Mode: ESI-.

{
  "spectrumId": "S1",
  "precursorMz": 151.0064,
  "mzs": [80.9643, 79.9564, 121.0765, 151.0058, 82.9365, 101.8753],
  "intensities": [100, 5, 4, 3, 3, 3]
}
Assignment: Ion C4H7O4S-, likely [M-H]- of C4H8O4S; structure open. Retention time: 87 s. Collision energy 57.
Structure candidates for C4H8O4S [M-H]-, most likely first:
3-oxobutane-1-sulfonic acid, CC(=O)CCS(=O)(=O)O (0.07)
C=C(CO)CS(=O)(=O)O (in silico) (0.03)
not listed (0.90)
Assigned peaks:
m/z 80.9643 HO3S- (loss of C4H6O)
m/z 151.0058 C4H7O4S- precursor

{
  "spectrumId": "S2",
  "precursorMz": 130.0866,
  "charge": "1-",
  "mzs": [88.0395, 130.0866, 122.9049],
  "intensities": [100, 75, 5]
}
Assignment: Ion C6H12NO2-, likely [M-H]- of C6H13NO2; structure open. Likely class: Carboxylic acids and derivatives. This scan alone may not settle the call. The spectrum may be mixed. Retention time: 74 s. Collision energy 57.
Structure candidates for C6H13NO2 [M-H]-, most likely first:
2-(propan-2-ylamino)propanoic acid, CC(C)NC(C)C(=O)O (0.38)
2-(propylamino)propanoic acid, CCCNC(C)C(=O)O (0.04)
not listed (0.58)
Assigned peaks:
m/z 88.0395 C3H6NO2- (loss of C3H6)
m/z 130.0866 C6H12NO2- precursor

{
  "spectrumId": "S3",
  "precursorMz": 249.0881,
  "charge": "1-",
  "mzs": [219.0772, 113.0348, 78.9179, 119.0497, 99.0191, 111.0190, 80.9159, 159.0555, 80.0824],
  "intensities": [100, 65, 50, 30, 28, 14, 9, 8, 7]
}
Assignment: [M-H]- of C12H14N2O4; probably Cyclo-(D-seryl-tyrosyl), O=C1NC(Cc2ccc(O)cc2)C(=O)NC1CO or a near isomer. Likely class: Carboxylic acids and derivatives. Retention time: 76 s. Collision energy 57.
Structure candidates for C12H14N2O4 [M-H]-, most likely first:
Cyclo-(D-seryl-tyrosyl), O=C1NC(Cc2ccc(O)cc2)C(=O)NC1CO (0.75)
not listed (0.25)
Assigned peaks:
m/z 99.0191 C3H3N2O2-
m/z 111.0190 C4H3N2O2-
m/z 113.0348 C4H5N2O2-
m/z 119.0497 C8H7O-
m/z 159.0555 C9H7N2O- (loss of C3H6O3)
m/z 219.0772 C11H11N2O3- (loss of CH2O)

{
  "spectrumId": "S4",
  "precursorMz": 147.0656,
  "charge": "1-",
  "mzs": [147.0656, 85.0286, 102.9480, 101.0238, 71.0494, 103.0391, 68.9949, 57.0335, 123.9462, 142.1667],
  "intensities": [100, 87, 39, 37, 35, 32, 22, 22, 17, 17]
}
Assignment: Best ion formula, uncertain: C6H11O4-. Retention time: 78 s. Collision energy 57.
Assigned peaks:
m/z 57.0335 C3H5O- (loss of C3H6O3)
m/z 71.0494 C4H7O- (loss of C2H4O3)
m/z 85.0286 C4H5O2- (loss of C2H6O2)
m/z 101.0238 C4H5O3- (loss of C2H6O)
m/z 103.0391 C4H7O3- (loss of C2H4O)
m/z 147.0656 C6H11O4- precursor

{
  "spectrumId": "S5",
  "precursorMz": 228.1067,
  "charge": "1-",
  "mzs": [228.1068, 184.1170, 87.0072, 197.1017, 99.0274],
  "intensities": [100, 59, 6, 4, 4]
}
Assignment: Best ion formula, uncertain: C10H15N2O4-. What was isolated is the M+1 isotope of that ion. Retention time: 83 s. Collision energy 57.

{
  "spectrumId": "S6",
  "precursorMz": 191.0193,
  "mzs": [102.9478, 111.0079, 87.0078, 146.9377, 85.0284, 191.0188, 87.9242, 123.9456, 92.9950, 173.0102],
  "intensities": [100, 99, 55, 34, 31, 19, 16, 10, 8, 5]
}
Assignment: [M-H]- of C6H8O7, probably Citric acid, O=C(O)CC(O)(CC(=O)O)C(=O)O. Likely class: Carboxylic acids and derivatives. Retention time: 87 s. Collision energy 57.
Structure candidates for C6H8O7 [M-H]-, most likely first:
Citric acid, O=C(O)CC(O)(CC(=O)O)C(=O)O (0.87)
not listed (0.13)
Assigned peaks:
m/z 85.0284 C4H5O2-
m/z 87.0078 C3H3O3-
m/z 111.0079 C5H3O3- (loss of CH4O4)
m/z 191.0188 C6H7O7- precursor

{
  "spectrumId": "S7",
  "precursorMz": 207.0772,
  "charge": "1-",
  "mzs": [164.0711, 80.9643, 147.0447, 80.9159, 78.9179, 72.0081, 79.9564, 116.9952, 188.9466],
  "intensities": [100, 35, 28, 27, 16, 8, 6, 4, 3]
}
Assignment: [M-H]- of C10H12N2O3, probably N-carbamoylphenylalanine, NC(=O)NC(Cc1ccccc1)C(=O)O. Likely class: Carboxylic acids and derivatives. Retention time: 80 s. Collision energy 57.
Structure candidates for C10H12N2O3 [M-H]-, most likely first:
N-carbamoylphenylalanine, NC(=O)NC(Cc1ccccc1)C(=O)O (0.77)
not listed (0.23)
Assigned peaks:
m/z 72.0081 C2H2NO2-
m/z 147.0447 C9H7O2- (*C(Cc1ccccc1)C(=O)O)
m/z 164.0711 C9H10NO2- (loss of HNCO)

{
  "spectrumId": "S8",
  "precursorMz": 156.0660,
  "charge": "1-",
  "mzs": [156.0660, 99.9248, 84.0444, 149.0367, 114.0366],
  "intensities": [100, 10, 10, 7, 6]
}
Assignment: Best ion formula, uncertain: C7H10NO3-. This scan alone may not settle the call. Retention time: 77 s. Collision energy 57.

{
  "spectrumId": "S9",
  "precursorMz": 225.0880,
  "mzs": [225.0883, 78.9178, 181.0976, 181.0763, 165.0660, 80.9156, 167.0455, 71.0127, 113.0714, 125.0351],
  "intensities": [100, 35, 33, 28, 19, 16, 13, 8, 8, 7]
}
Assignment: Composition C10H13N2O4-; not identified further. Likely class: Carboxylic acids and derivatives. Retention time: 79 s. Collision energy 57.
Assigned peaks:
m/z 71.0127 C3H3O2-
m/z 113.0714 C5H9N2O-
m/z 125.0351 C5H5N2O2-
m/z 165.0660 C8H9N2O2- (loss of C2H4O2)
m/z 167.0455 C7H7N2O3- (loss of C3H6O)
m/z 181.0976 C9H13N2O2- (loss of CO2)
m/z 225.0883 C10H13N2O4- precursor

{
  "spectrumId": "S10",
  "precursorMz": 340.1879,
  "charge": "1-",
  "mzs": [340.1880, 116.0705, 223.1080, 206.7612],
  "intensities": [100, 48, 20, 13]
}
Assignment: Composition C16H26N3O5-; not identified further. This scan alone may not settle the call. Retention time: 84 s. Collision energy 57.
Assigned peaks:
m/z 116.0705 C5H10NO2-
m/z 223.1080 C11H15N2O3-
m/z 340.1880 C16H26N3O5- precursor

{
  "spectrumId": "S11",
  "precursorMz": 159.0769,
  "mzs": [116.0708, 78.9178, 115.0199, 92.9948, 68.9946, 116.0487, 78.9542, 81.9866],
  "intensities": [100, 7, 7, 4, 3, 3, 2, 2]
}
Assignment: Ion C6H11N2O3-, likely [M-H]- of C6H12N2O3; structure open. This scan alone may not settle the call. Retention time: 81 s. Collision energy 57.
Structure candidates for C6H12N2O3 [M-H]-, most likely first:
N-carbamoyl-valine, CC(C)C(NC(N)=O)C(=O)O (0.26)
not listed (0.74)
Assigned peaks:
m/z 116.0708 C5H10NO2- (loss of HNCO)

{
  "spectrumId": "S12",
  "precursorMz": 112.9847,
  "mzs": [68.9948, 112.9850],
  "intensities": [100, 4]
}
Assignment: [M-H]- of C2HF3O2, probably Trifluoroacetic acid, O=C(O)C(F)(F)F. Likely class: Carboxylic acids and derivatives. This scan alone may not settle the call. Retention time: 81 s. Collision energy 57.
Structure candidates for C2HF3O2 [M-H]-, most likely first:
Trifluoroacetic acid, O=C(O)C(F)(F)F (0.77)
not listed (0.23)
Assigned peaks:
m/z 68.9948 CF3- (loss of CO2)
m/z 112.9850 C2F3O2- precursor

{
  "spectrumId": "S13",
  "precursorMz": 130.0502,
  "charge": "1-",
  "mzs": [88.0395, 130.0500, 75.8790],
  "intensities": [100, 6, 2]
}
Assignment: Composition C5H8NO3-; not identified further. This scan alone may not settle the call. Retention time: 82 s. Collision energy 57.
Structure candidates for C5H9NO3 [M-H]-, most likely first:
N-acetylalanine, CC(=O)NC(C)C(=O)O (0.20)
N-Acetyl-beta-alanine, CC(=O)NCCC(=O)O (0.07)
not listed (0.73)
Assigned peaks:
m/z 88.0395 C3H6NO2- (loss of C2H2O)
m/z 130.0500 C5H8NO3- precursor

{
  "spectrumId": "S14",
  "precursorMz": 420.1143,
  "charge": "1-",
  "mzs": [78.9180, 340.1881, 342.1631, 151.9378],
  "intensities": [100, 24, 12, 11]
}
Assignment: Best ion formula, uncertain: C17H23BrN7O-. This scan alone may not settle the call. Retention time: 73 s. Collision energy 57.
Assigned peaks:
m/z 78.9180 Br-
m/z 340.1881 C17H22N7O- (loss of HBr)

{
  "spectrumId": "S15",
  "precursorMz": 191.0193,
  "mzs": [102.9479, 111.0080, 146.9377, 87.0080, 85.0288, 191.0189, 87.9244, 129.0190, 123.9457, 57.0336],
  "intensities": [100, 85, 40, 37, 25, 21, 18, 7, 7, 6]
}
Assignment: [M-H]- of C6H8O7, probably Citric acid, O=C(O)CC(O)(CC(=O)O)C(=O)O. The spectrum may be mixed. Retention time: 73 s. Collision energy 57.

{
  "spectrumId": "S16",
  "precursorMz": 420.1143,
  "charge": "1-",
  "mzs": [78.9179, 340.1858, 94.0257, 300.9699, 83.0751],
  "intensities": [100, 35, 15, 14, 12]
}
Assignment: Best ion formula, uncertain: C17H23BrN7O-. This scan alone may not settle the call. Retention time: 82 s. Collision energy 57.
Assigned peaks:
m/z 78.9179 Br-
m/z 340.1858 C17H22N7O- (loss of HBr)

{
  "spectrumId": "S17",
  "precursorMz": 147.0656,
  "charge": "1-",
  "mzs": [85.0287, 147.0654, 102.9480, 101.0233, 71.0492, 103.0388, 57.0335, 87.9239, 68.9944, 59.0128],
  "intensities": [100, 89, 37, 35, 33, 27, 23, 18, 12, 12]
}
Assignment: Best ion formula, uncertain: C6H11O4-. Retention time: 74 s. Collision energy 57.
Assigned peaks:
m/z 57.0335 C3H5O- (loss of C3H6O3)
m/z 59.0128 C2H3O2- (loss of C4H8O2)
m/z 71.0492 C4H7O- (loss of C2H4O3)
m/z 85.0287 C4H5O2- (loss of C2H6O2)
m/z 101.0233 C4H5O3- (loss of C2H6O)
m/z 103.0388 C4H7O3- (loss of C2H4O)
m/z 147.0654 C6H11O4- precursor

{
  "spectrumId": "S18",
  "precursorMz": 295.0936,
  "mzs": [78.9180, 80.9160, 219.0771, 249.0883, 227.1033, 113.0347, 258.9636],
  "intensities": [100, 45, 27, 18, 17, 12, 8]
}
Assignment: Best ion formula, uncertain: C13H15N2O6-. Retention time: 76 s. Collision energy 57.

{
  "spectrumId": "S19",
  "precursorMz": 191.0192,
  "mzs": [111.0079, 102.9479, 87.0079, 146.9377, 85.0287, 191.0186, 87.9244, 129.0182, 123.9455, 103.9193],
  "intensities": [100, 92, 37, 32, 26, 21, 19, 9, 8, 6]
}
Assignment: [M-H]- of C6H8O7, probably Citric acid, O=C(O)CC(O)(CC(=O)O)C(=O)O. Likely class: Carboxylic acids and derivatives. Retention time: 78 s. Collision energy 57.
Structure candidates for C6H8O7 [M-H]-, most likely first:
Citric acid, O=C(O)CC(O)(CC(=O)O)C(=O)O (0.87)
not listed (0.13)
Assigned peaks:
m/z 85.0287 C4H5O2-
m/z 87.0079 C3H3O3-
m/z 111.0079 C5H3O3- (loss of CH4O4)
m/z 129.0182 C5H5O4- (loss of CH2O3)
m/z 191.0186 C6H7O7- precursor

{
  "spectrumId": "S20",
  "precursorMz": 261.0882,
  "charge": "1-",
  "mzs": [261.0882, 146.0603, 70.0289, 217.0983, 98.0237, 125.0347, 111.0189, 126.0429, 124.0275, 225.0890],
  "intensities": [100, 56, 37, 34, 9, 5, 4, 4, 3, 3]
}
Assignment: Tentatively O=C(O)CC1NC(=O)C(Cc2ccccc2)NC1=O or a related isomer (C13H14N2O4, [M-H]-). Likely class: Carboxylic acids and derivatives. Retention time: 87 s. Collision energy 57.
Structure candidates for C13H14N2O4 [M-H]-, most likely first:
O=C(O)CC1NC(=O)C(Cc2ccccc2)NC1=O (0.67)
6-amino-3-benzyl-1,4-oxazocane-2,5,8-trione, NC1CC(=O)OC(=O)C(Cc2ccccc2)NC1=O (0.05)
not listed (0.28)
Assigned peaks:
m/z 70.0289 C3H4NO-
m/z 98.0237 C4H4NO2-
m/z 111.0189 C4H3N2O2-
m/z 125.0347 C5H5N2O2-
m/z 146.0603 C9H8NO-
m/z 217.0983 C12H13N2O2- (loss of CO2)
m/z 261.0882 C13H13N2O4- precursor

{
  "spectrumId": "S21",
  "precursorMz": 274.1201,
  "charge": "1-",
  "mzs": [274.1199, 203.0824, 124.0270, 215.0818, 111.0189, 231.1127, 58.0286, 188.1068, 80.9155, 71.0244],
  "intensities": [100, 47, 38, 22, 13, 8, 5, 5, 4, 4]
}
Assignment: [M-H]- of C14H17N3O3; probably Cyclo(S-Phe-S-Gln), NC(=O)CCC1NC(=O)C(Cc2ccccc2)NC1=O or a near isomer. Likely class: Carboxylic acids and derivatives. Retention time: 77 s. Collision energy 57.
Structure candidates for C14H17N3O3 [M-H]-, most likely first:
Cyclo(S-Phe-S-Gln), NC(=O)CCC1NC(=O)C(Cc2ccccc2)NC1=O (0.71)
not listed (0.29)
Assigned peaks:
m/z 58.0286 C2H4NO-
m/z 71.0244 C2H3N2O-
m/z 111.0189 C4H3N2O2-
m/z 188.1068 C12H14NO- (loss of C2H2N2O2)
m/z 203.0824 C11H11N2O2- (loss of C3H5NO)
m/z 215.0818 C12H11N2O2- (loss of C2H5NO)
m/z 231.1127 C13H15N2O2- (loss of HNCO)
m/z 274.1199 C14H16N3O3- precursor

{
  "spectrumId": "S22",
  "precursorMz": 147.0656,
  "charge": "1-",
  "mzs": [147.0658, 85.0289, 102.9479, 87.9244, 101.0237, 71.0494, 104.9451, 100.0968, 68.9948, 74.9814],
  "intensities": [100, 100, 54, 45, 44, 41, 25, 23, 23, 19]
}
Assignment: Composition C6H11O4-; not identified further. This scan alone may not settle the call. Retention time: 83 s. Collision energy 57.

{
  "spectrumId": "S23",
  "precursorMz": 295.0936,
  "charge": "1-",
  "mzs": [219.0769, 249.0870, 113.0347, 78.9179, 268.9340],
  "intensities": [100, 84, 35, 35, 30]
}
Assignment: Best ion formula, uncertain: C13H15N2O6-. Retention time: 85 s. Collision energy 57.
Assigned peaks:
m/z 113.0347 C4H5N2O2-
m/z 219.0769 C11H11N2O3- (loss of C2H4O3)
m/z 249.0870 C12H13N2O4- (loss of CH2O2)

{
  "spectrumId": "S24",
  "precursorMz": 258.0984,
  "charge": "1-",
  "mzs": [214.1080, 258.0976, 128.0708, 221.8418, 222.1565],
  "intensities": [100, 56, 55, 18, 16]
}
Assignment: Best ion formula, uncertain: C11H16NO6-. Retention time: 77 s. Collision energy 57.
Structure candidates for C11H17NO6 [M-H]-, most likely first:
2-(oxane-2-carbonylamino)pentanedioic acid, O=C(O)CCC(NC(=O)C1CCCCO1)C(=O)O (0.05)
O=C(O)CCC(C(=O)O)N1CCCCC1C(=O)O (in silico) (0.04)
2-[(2-methyloxolane-2-carbonyl)amino]pentanedioic acid, CC1(C(=O)NC(CCC(=O)O)C(=O)O)CCCO1 (0.04)
not listed (0.87)
Assigned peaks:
m/z 128.0708 C6H10NO2-
m/z 214.1080 C10H16NO4- (loss of CO2)
m/z 258.0976 C11H16NO6- precursor

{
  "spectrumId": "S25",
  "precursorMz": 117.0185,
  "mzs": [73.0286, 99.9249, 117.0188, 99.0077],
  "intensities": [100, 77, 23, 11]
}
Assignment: [M-H]- of C4H6O4, probably Succinic acid, O=C(O)CCC(=O)O. Retention time: 86 s. Collision energy 57.
Structure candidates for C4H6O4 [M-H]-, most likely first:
Succinic acid, O=C(O)CCC(=O)O (0.75)
not listed (0.25)
Assigned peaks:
m/z 73.0286 C3H5O2- (loss of CO2)
m/z 99.0077 C4H3O3- (loss of H2O)
m/z 117.0188 C4H5O4- precursor

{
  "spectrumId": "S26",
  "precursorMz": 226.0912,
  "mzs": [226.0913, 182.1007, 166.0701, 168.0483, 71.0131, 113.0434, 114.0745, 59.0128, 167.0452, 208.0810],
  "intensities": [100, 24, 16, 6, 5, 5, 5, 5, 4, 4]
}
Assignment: Best ion formula, uncertain: C10H13N2O4-. What was isolated is the M+1 isotope of that ion. Retention time: 82 s. Collision energy 57.

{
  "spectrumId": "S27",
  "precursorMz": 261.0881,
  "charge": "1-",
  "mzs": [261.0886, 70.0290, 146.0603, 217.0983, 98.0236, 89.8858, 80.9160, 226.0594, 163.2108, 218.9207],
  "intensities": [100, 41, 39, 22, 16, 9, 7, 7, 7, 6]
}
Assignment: Tentatively O=C(O)CC1NC(=O)C(Cc2ccccc2)NC1=O or a related isomer (C13H14N2O4, [M-H]-). Likely class: Carboxylic acids and derivatives. Retention time: 78 s. Collision energy 57.
Structure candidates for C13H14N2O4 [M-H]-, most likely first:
O=C(O)CC1NC(=O)C(Cc2ccccc2)NC1=O (0.63)
6-amino-3-benzyl-1,4-oxazocane-2,5,8-trione, NC1CC(=O)OC(=O)C(Cc2ccccc2)NC1=O (0.05)
not listed (0.32)
Assigned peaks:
m/z 70.0290 C3H4NO-
m/z 98.0236 C4H4NO2-
m/z 146.0603 C9H8NO-
m/z 217.0983 C12H13N2O2- (loss of CO2)
m/z 261.0886 C13H13N2O4- precursor

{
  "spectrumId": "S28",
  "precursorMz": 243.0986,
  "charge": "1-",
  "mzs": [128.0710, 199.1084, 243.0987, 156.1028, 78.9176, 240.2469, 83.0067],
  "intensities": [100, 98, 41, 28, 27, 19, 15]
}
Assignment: Best ion formula, uncertain: C10H15N2O5-. Likely class: Carboxylic acids and derivatives. Retention time: 80 s. Collision energy 57.
Assigned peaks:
m/z 128.0710 C6H10NO2-
m/z 156.1028 C8H14NO2- (loss of C2HNO3)
m/z 199.1084 C9H15N2O3- (loss of CO2)
m/z 243.0987 C10H15N2O5- precursor

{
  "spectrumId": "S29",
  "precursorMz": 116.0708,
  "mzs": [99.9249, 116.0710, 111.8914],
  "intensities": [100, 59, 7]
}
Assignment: Composition C5H10NO2-; not identified further. This scan alone may not settle the call. The spectrum may be mixed. Retention time: 76 s. Collision energy 57.

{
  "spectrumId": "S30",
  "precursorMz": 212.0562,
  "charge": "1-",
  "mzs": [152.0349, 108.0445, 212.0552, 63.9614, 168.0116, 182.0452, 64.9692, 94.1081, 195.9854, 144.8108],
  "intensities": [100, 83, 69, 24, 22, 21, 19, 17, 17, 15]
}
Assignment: Mass differences fit CH2O to 182.0452, C2H4O2 to 152.0349. Tentative formulas, best first: C9H10NO5-, score 0.95. The first would be C9H11NO5 as [M-H]-. If C9H10NO5-: fragment formulas: 182.0452 C8H8NO4-, 152.0349 C7H6NO3-, 108.0445 C6H6NO-. Retention time: 73 s. Collision energy 57.

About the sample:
Instrument: Thermo Q Exactive HF hybrid Orbitrap
Study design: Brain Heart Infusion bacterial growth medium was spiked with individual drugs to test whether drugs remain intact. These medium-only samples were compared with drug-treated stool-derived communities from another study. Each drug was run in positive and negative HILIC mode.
Dose: 20 µM
Run type: medium control
Medium: Brain Heart Infusion
Material: bacterial growth medium
Treatment: Midazolamhydrochloride
Dataset: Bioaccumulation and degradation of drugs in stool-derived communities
